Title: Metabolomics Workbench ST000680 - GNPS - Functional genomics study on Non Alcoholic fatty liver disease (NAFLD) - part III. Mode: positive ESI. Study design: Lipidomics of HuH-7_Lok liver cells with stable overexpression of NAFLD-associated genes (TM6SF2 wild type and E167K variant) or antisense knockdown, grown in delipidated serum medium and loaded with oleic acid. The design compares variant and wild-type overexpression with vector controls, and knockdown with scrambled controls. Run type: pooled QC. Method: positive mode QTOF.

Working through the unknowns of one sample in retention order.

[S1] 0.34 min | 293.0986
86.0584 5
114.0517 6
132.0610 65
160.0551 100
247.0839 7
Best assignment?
Likely inorganic or metal-containing ion. This scan alone may not settle the call. (p = 0.58)

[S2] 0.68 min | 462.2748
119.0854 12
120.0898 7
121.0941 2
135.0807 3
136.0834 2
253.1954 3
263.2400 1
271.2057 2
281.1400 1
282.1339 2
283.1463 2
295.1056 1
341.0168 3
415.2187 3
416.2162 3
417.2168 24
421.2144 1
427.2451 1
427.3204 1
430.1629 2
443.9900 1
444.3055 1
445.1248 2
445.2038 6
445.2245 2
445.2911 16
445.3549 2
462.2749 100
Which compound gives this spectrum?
Mass differences fit C2H7N to 417.2168. Low-mass fragments fit 135.0807 C9H11O+, 119.0854 C9H11+. No formula scored well. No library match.

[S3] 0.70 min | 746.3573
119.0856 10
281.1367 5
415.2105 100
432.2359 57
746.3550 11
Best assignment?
Formula candidates: C35H56NO16+ (score 0.64, explains 100%). If right, neutral C35H52O16, [M+NH4]+. Assuming C35H56NO16+: assigned ions: 432.2359 C24H34NO6+, 415.2105 C24H31O6+, 281.1367 C15H21O5+, 119.0856 C9H11+. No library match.

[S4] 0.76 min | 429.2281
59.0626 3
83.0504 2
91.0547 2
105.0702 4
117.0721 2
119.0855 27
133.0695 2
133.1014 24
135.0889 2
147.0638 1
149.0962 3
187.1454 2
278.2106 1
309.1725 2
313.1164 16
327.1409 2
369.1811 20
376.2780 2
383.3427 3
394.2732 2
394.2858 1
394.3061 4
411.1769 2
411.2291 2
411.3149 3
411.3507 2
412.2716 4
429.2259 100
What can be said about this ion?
Low-mass fragments fit 149.0962 C10H13O+, 133.1014 C10H13+, 119.0855 C9H11+, 105.0702 C8H9+, 91.0547 C7H7+. Formula candidates: C26H29N4O2+ (score 0.12, explains 48%). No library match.

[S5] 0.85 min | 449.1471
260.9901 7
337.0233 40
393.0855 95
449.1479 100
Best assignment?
Mass differences fit C4H8 to 393.0855. Formula candidates: C21H26N2O7P+ (score 0.12, explains 67%). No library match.

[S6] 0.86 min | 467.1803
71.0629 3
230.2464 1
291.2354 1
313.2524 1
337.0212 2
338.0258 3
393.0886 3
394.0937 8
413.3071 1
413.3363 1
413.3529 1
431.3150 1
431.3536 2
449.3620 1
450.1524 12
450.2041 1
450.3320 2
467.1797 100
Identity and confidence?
Formula candidates: C20H32N2NaO7S+ (score 0.63, explains 37%); C25H27N2O7+ (score 0.33, explains 33%). If right, neutral C20H32N2O7S, [M+Na]+. Assuming C20H32N2NaO7S+: main product ions: 450.1524 C20H29NNaO7S+, 394.0937 C16H21NNaO7S+. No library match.

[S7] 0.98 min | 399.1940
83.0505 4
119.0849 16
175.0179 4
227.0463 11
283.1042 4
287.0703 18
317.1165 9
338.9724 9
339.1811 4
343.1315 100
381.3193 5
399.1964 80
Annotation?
Mass differences fit C4H8 to 343.1315. Formula candidates: C27H27O3+ (score 0.59, explains 53%). Assuming C27H27O3+: fragments: 343.1315 C23H19O3+, 317.1165 C21H17O3+, 287.0703 C19H11O3+, 119.0849 C9H11+. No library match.

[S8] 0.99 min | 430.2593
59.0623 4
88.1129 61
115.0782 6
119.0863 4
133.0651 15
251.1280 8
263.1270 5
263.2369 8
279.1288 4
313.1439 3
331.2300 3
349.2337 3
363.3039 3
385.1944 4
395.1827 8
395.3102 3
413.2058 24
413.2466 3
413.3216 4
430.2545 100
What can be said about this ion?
Low-mass fragments fit 119.0863 C9H11+, 88.1129 C5H14N+. No formula scored well. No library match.

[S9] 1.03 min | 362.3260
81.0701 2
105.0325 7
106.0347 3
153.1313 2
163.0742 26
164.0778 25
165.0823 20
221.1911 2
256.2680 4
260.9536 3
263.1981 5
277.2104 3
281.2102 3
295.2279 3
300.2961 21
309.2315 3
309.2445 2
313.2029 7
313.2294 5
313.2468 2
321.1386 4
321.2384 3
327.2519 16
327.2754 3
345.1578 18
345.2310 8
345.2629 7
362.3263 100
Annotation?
Low-mass fragments fit 81.0701 C6H9+. No formula scored well. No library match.

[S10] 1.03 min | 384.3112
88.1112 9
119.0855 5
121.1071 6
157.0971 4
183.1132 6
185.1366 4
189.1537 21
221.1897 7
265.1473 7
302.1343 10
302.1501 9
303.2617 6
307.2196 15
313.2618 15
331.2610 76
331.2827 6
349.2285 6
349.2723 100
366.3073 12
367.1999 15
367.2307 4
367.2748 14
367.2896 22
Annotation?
Tentative composition C22H42NO4+. (p = 0.80).
Fragment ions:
m/z 119.0855 C9H11+
m/z 221.1897 C15H25O+ (C7H17NO3 lost)
m/z 331.2610 C22H35O2+ (2 H2O + NH3 lost)
m/z 331.2827 C19H39O4+ (C3H3N lost)
m/z 349.2723 C22H37O3+ (H2O + NH3 lost)

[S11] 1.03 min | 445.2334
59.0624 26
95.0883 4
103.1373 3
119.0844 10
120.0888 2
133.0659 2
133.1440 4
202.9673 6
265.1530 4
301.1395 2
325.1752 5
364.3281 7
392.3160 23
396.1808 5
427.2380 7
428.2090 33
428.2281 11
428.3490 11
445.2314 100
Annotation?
Mass differences fit NH3 to 428.2090. Low-mass fragments fit 133.1440 C5H17N4+. No formula scored well. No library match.

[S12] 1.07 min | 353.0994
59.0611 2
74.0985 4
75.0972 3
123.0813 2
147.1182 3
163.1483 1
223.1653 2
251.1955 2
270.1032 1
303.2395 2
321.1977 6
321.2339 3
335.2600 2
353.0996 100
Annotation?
Low-mass fragments fit 59.0611 C2H7N2+. No formula scored well. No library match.

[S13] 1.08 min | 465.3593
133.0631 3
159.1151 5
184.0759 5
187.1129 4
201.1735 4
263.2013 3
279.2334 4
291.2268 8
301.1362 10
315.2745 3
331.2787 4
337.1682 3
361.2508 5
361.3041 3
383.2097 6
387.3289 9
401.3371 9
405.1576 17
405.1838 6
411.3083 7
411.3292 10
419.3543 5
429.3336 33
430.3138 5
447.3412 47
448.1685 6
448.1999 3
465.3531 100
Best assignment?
Mass differences fit CH2O2 to 419.3543, 3 H2O to 411.3292. No formula scored well. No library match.

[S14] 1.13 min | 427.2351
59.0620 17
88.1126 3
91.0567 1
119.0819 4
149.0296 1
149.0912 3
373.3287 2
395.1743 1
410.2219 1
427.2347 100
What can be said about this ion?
Low-mass fragments fit 149.0912 C5H13N2O3+, 88.1126 C5H14N+. No formula scored well. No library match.

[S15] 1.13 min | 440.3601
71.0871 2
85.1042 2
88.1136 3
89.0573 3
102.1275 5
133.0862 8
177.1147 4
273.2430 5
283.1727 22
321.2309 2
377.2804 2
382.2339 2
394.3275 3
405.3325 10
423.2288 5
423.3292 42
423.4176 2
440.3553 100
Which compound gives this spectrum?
Low-mass fragments fit 133.0862 C6H13O3+, 102.1275 C6H16N+. No formula scored well. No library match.
